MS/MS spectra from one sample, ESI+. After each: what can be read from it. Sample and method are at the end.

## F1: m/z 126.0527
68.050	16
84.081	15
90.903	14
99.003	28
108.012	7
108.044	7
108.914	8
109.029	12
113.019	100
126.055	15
Composition C4H9NNaO2+; not identified further. Another ion of the same compound would help confirm this. Much of the strong signal is not assigned to this ion. It comes off at 59 s.

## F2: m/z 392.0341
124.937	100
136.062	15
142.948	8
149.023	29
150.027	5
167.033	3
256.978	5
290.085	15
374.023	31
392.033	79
Mass differences fit H2O to 374.023. It comes off at 59 s.

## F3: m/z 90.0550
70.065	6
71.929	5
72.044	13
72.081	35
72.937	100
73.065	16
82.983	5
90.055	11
Likely formula C3H7NO2 ([M+H]+, ion C3H8NO2+). Much of the strong signal is not assigned to this ion. It comes off at 59 s.

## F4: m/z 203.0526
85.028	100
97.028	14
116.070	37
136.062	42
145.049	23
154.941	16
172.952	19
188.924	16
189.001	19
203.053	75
Composition C6H12NaO6+; not identified further. A better scan would help confirm this. It comes off at 60 s.

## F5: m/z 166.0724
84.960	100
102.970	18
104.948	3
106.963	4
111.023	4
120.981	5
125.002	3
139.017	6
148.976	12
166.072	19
Best ion formula, uncertain: C6H8N5O+. This spectrum alone may not be enough to confirm it. Much of the strong signal is not assigned to this ion. It comes off at 60 s.

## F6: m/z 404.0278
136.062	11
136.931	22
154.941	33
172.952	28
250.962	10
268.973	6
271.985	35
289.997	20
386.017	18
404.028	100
Likely inorganic or metal-containing ion. It comes off at 61 s.

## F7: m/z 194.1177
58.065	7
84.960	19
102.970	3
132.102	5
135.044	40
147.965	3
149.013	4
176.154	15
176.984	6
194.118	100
Likely formula C11H15NO2 ([M+H]+, ion C11H16NO2+). It comes off at 61 s.

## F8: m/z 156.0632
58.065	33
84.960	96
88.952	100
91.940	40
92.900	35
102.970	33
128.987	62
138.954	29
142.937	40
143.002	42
Best ion formula, uncertain: C5H11NNaO3+. Another ion of the same compound would help confirm this. Much of the strong signal is not assigned to this ion. It comes off at 61 s.

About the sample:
Source: Mus musculus
Acquired on: Q Exactive HF
Run details: material: pancreatic islets
Title: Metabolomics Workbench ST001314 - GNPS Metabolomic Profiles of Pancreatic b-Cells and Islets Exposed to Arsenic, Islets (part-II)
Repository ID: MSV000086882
